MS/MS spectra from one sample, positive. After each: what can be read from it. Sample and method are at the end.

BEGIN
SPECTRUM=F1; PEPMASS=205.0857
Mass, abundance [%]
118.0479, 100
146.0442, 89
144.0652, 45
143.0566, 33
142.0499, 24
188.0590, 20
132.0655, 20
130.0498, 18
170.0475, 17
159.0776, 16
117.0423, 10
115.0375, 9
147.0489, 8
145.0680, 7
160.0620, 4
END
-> Tentative composition C12H13O3+. This spectrum alone may not be enough to confirm it. Much of the strong signal is not assigned to this ion. Retention time: 1.9 min.

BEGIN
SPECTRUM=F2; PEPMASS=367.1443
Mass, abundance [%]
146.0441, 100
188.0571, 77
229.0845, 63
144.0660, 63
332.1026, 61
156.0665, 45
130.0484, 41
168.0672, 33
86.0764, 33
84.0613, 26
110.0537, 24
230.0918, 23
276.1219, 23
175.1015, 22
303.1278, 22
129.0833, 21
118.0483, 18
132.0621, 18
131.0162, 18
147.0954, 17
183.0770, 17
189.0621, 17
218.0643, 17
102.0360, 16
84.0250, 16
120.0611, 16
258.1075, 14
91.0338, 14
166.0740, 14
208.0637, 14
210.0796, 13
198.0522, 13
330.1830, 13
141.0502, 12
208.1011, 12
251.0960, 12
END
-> Losses from the precursor: CH2O2 + H2O to 303.1278. Small ions: 144.0660 C6H10NO3+. Retention time: 1.8 min.

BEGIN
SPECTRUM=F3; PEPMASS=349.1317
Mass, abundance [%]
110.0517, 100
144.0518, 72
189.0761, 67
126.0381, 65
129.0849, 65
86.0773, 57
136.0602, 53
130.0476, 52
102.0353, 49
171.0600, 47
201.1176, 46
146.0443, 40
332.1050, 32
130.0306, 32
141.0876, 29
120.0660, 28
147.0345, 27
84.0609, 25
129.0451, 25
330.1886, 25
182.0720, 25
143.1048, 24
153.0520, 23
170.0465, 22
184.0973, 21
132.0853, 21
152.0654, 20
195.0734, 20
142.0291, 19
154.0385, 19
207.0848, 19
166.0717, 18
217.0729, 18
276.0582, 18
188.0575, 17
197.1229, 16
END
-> Losses from the precursor: NH3 to 332.1050. Small ions: 120.0660 C4H10NO3+. Retention time: 1.8 min.

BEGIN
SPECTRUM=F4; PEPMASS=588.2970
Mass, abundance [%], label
285.1103, 100, C13H13N6O2+
303.1216, 50, 
187.0950, 50, 
202.0708, 39, C8H12NO5+
384.1845, 23, 
402.1947, 15, C11H28N7O9+
275.1270, 15, C16H19O4+
268.0845, 14, C15H12N2O3+•
259.0924, 11, 
286.1122, 11, 
203.0741, 9, 
257.1112, 7, 
157.0468, 7, 
357.1792, 6, 
173.1140, 5, 
267.0996, 5, C13H11N6O+
258.1133, 5, C15H16NO3+
129.0857, 5, 
356.1810, 5, C16H26N3O6+
155.1019, 5, 
188.0591, 4, 
304.1290, 4, 
374.1979, 4, 
187.1280, 4, 
END
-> Tentative composition C24H42N7O10+. This scan alone may not settle the call. Retention time: 1.9 min.

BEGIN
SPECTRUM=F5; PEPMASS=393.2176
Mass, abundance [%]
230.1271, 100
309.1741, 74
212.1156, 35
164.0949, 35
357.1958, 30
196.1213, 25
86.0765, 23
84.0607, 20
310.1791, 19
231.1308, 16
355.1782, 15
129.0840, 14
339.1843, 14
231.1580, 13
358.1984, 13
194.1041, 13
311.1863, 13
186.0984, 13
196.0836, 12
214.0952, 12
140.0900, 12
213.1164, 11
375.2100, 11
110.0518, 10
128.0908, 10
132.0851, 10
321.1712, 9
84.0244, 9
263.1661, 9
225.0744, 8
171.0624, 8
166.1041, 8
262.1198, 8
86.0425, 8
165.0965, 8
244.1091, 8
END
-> Losses from the precursor: 2 H2O to 357.1958, 3 H2O to 339.1843. Retention time: 1.7 min.

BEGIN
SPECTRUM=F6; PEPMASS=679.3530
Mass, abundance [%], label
436.2286, 100, 
244.1189, 65, 
679.3513, 61, C29H47N10O9+ precursor
249.0875, 38, 
408.2328, 38, 
266.1173, 35, C17H16NO2+
323.1374, 31, 
110.0551, 27, 
305.1263, 26, 
267.1179, 23, 
437.2352, 20, 
102.0378, 19, 
248.1007, 17, 
129.0862, 16, 
155.0747, 15, 
147.0621, 14, 
188.0577, 13, 
260.1173, 13, C17H14N3+
324.1424, 13, 
187.0965, 12, C9H15O4+
419.1963, 10, 
86.0767, 10, 
198.1114, 9, 
321.1297, 9, 
465.2127, 9, 
333.1381, 8, 
279.1281, 8, 
93.0297, 8, 
391.2059, 8, 
409.2381, 8, 
306.1012, 7, 
423.0806, 7, 
479.7166, 7, 
130.0718, 7, 
259.0805, 7, 
629.6262, 7, 
END
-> Tentative composition C29H47N10O9+. This scan alone may not settle the call. Retention time: 2.0 min.
Structure candidates for C29H46N10O9 [M+H]+, most likely first: CC(C)CC(NC(=O)CNC(=O)C(CCC(N)=O)NC(=O)C(N)Cc1cnc[nH]1)C(=O)N1CCCC1C(=O)NC(CCC(N)=O)C(=O)O (0.21); CC(NC(=O)C(NC(=O)C(Cc1cnc[nH]1)NC(=O)C(N)CCC(N)=O)C(C)C)C(=O)N1CCCC1C(=O)NC(CCC(N)=O)C(=O)O (in silico) (0.04); none of these (0.75)

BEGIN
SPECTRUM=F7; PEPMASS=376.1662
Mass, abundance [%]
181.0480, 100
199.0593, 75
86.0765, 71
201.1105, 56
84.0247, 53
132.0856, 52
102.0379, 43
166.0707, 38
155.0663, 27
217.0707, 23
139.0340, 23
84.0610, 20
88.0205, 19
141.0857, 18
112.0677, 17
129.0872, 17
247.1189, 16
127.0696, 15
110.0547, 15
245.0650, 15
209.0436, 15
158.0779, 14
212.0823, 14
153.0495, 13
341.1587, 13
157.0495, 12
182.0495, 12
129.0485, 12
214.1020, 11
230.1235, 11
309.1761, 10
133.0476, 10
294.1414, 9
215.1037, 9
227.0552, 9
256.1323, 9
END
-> Tentative composition C19H23FN3O4+. This scan alone may not settle the call. Retention time: 1.8 min.

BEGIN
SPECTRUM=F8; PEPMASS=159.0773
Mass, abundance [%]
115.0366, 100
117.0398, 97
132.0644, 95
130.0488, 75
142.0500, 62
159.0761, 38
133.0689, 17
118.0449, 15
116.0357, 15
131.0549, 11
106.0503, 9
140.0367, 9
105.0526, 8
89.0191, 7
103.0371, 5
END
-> Losses from the precursor: NH3 to 142.0500. Small ions: 142.0500 C6H8NO3+, 106.0503 C3H8NO3+. Retention time: 1.9 min.

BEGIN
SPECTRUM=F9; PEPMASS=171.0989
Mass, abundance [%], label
115.0361, 100, C3H8NaO3+
143.0567, 16, 
142.0493, 15, 
116.0403, 15, 
84.9392, 8, 
98.0799, 7, 
128.0385, 6, 
128.9403, 5, 
129.0070, 5, 
141.0420, 4, 
END
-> Tentative composition C7H16NaO3+. Retention time: 2.0 min.
Structure candidates for C7H16O3 [M+Na]+, most likely first: 3-[(2-methylpropan-2-yl)oxy]propane-1,2-diol, CC(C)(C)OCC(O)CO (0.29); 2-[(2-methylpropan-2-yl)oxy]propane-1,3-diol, CC(C)(C)OC(CO)CO (0.06); none of these (0.65)

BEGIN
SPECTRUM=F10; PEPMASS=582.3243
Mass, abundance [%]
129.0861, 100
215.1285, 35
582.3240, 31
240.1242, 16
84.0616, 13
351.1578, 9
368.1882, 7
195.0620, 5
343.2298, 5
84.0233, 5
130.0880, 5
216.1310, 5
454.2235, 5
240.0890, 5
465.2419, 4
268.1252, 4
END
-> Composition C26H44N7O8+; not identified further. This scan alone may not settle the call. Retention time: 1.7 min.

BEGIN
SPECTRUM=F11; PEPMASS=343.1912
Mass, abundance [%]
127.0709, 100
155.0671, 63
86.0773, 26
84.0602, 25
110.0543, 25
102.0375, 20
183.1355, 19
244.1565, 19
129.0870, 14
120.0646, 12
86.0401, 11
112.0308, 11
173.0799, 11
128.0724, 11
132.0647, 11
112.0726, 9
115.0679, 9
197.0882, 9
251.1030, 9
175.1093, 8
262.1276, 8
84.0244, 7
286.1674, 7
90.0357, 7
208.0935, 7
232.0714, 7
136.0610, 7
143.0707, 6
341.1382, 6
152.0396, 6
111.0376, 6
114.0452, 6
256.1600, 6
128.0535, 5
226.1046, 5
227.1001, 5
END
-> Small ions: 143.0707 C7H11O3+, 132.0647 C5H10NO3+, 120.0646 C4H10NO3+. Retention time: 1.9 min.

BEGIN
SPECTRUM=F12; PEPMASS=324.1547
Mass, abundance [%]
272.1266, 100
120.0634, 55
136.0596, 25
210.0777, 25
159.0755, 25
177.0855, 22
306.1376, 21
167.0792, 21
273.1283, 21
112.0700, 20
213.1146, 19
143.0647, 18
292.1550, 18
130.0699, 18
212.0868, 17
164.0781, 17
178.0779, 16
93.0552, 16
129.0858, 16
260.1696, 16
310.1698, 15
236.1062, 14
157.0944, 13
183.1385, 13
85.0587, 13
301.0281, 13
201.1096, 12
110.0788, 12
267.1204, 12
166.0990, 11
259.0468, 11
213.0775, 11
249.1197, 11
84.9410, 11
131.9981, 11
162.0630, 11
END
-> Small ions: 159.0755 C6H11N2O3+, 93.0552 C3H9O3+. Retention time: 2.0 min.

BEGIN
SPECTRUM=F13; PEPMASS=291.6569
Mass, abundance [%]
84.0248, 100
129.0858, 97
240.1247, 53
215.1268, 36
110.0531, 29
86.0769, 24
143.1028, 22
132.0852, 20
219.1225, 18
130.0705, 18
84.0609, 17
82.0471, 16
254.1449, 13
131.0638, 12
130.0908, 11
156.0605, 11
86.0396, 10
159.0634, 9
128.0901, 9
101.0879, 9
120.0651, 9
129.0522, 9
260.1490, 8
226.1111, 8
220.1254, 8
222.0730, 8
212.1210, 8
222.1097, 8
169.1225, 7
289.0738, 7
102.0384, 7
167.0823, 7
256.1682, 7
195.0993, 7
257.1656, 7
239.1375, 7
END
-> No confident match or formula. Retention time: 1.8 min.

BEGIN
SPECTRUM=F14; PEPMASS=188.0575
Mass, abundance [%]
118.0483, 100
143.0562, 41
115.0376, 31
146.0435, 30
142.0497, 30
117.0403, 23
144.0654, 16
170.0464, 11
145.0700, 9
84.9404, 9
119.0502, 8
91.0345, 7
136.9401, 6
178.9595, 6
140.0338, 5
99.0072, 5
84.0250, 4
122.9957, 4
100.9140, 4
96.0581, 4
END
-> Tentative composition C8H6N5O+. May be an in-source fragment. Much of the strong signal is not assigned to this ion. Retention time: 1.9 min.

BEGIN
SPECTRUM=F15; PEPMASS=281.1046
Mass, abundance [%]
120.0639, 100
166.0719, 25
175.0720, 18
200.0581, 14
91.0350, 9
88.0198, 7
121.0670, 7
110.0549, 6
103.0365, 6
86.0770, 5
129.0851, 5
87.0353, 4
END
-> Reads as magnesium adduct ion (MgC11H19N3O2S+). Retention time: 2.0 min.

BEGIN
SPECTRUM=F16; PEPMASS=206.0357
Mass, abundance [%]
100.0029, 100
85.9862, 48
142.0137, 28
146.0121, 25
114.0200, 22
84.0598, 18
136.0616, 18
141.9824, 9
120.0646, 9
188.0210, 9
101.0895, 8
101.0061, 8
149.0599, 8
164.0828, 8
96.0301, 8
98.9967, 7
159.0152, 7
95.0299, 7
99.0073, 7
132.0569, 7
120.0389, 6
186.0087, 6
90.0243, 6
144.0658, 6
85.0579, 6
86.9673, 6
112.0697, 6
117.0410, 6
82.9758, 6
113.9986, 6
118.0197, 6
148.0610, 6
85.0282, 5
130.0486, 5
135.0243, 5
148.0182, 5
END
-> Small ions: 144.0658 C6H10NO3+. Retention time: 1.7 min.

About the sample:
MS platform: maXis
Extract: methanol
Medium: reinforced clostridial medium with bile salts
Run type: medium control
Time: 72 h anaerobic incubation
Method: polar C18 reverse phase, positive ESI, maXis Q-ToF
Strain: Propionibacterium acnes HL001PA1
Title: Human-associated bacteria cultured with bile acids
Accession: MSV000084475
